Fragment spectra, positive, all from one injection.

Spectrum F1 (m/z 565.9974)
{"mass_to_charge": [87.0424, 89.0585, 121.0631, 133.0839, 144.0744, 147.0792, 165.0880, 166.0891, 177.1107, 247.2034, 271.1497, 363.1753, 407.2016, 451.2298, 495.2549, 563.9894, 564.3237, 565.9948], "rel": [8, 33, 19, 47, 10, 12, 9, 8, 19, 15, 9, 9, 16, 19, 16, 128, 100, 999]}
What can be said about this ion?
By mass alone: 89.0585 C4H9O2+, 87.0424 C4H7O2+. Often a marker: 89.0585 (polyethylene glycol unit); isomers are possible. Elutes at 414 s.

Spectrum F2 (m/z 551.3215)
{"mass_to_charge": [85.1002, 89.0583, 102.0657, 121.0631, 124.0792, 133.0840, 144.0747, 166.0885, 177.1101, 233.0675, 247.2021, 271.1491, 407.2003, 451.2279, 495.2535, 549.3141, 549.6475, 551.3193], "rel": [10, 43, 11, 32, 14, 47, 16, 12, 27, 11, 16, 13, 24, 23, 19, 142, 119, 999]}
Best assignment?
Precursor loses C4H8 to 495.2535. By mass alone: 89.0583 C4H9O2+, 85.1002 C6H13+. Often a marker: 89.0583 (polyethylene glycol unit); isomers are possible. Elutes at 414 s.

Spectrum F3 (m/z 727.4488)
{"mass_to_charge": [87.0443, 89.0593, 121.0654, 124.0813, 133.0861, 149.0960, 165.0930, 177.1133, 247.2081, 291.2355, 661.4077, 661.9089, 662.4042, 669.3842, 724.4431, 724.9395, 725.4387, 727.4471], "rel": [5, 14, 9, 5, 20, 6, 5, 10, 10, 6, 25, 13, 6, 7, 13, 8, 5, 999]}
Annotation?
By mass alone: 89.0593 C4H9O2+, 87.0443 C4H7O2+. Often a marker: 89.0593 (polyethylene glycol unit); isomers are possible. Elutes at 419 s.

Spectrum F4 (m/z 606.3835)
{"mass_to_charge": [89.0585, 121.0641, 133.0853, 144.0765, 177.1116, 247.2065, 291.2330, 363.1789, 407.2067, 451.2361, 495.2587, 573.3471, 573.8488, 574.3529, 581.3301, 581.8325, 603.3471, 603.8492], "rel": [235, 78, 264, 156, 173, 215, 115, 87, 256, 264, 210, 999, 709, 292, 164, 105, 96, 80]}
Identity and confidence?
By mass alone: 89.0585 C4H9O2+. Often a marker: 89.0585 (polyethylene glycol unit); isomers are possible. Elutes at 420 s.

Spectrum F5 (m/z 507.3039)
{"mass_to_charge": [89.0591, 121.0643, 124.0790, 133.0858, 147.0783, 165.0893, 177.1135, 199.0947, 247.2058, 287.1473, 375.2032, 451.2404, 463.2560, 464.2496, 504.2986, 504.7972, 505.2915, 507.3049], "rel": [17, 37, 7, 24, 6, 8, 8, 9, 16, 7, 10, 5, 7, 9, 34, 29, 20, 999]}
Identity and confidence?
Precursor loses C4H8 to 451.2404. By mass alone: 89.0591 C4H9O2+. Often a marker: 89.0591 (polyethylene glycol unit); isomers are possible. Elutes at 422 s.

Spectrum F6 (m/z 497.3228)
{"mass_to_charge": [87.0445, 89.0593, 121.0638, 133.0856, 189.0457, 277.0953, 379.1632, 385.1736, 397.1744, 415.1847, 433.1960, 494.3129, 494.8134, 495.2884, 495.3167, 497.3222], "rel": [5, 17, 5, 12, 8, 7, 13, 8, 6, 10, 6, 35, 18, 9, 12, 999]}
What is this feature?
By mass alone: 89.0593 C4H9O2+, 87.0445 C4H7O2+. Often a marker: 89.0593 (polyethylene glycol unit); isomers are possible. Elutes at 431 s.

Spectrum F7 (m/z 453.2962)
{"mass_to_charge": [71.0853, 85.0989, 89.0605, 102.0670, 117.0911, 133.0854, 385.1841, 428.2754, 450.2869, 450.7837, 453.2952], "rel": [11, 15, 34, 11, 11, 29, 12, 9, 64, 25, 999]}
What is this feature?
By mass alone: 117.0911 C6H13O2+, 85.0989 C6H13+, 71.0853 C5H11+. Elutes at 432 s.

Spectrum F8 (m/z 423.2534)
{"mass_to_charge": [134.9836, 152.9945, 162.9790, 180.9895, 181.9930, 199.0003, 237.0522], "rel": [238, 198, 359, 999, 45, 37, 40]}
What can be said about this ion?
Tentatively dibutyl 2-dibutoxyphosphorylbutanedioate, CCCCOC(=O)CC(C(=O)OCCCC)P(=O)(OCCCC)OCCCC (C20H39O7P, [M+H]+). This scan alone may not settle the call. Estimated probability 0.51. Elutes at 451 s.
Possible structures for C20H39O7P [M+H]+ (probability): dibutyl 2-dibutoxyphosphorylbutanedioate, CCCCOC(=O)CC(C(=O)OCCCC)P(=O)(OCCCC)OCCCC (51%) | other (49%)
Peaks: m/z 134.9836 C3H4O4P+ | m/z 152.9945 C3H6O5P+ | m/z 162.9790 C4H4O5P+ | m/z 180.9895 C4H6O6P+

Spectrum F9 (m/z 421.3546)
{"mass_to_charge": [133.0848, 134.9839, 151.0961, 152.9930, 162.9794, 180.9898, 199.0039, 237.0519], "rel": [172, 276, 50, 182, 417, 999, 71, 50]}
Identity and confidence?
Best ion formula, uncertain: C23H49O6+. Some main peaks are unassigned, so the spectrum may be mixed. Elutes at 454 s.

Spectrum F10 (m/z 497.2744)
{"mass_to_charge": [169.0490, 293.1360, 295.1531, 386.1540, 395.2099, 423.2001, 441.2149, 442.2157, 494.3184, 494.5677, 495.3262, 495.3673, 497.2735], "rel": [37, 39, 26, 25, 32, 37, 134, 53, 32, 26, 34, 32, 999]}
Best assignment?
C28H43NaO4P+; most likely C28H43O4P as [M+Na]+. No structure assigned. This ion alone may not settle the call. Estimated probability 0.75. Elutes at 465 s.
Peaks: m/z 423.2001 C24H33NaO3P+ (C4H10O lost) | m/z 441.2149 C24H35NaO4P+ (C4H8 lost) | m/z 497.2735 C28H43NaO4P+ (precursor)

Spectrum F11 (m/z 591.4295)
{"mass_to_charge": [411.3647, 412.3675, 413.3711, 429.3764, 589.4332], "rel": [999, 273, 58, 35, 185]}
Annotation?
Best ion formula, uncertain: C35H59O7+. This scan alone may not settle the call. Elutes at 479 s.

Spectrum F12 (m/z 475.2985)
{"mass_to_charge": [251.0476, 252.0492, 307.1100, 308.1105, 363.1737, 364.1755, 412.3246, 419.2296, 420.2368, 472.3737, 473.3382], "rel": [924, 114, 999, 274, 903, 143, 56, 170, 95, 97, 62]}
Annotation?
Ion formula C28H44O4P+; adduct and structure open. This scan alone may not settle the call. Elutes at 482 s.

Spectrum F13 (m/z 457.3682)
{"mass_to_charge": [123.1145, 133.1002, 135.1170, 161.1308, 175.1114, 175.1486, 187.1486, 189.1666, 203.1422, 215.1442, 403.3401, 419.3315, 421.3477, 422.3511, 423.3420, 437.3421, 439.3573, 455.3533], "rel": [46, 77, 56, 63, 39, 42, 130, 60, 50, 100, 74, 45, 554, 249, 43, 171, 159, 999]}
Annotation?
Best ion formula, uncertain: C30H49O3+. This scan alone may not settle the call. Elutes at 485 s.

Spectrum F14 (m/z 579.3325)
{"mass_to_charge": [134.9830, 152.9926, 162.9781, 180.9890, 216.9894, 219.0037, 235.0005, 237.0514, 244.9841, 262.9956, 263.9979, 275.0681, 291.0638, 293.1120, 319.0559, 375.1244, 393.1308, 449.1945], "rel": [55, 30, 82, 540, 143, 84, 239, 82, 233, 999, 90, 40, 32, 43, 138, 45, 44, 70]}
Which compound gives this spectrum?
Best ion formula, uncertain: C28H52O10P+. This scan alone may not settle the call. Elutes at 495 s.

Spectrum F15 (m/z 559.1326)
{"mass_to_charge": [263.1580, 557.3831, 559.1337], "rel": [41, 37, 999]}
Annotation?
Reads as siloxane background ion. This scan alone may not settle the call. Estimated probability 0.93. Elutes at 511 s.

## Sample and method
Source: Homo sapiens
Acquired on: maXis
Method: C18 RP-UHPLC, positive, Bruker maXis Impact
Treatment: after probiotic supplement
Clinical group: pregnant
Material: vaginal swab
Data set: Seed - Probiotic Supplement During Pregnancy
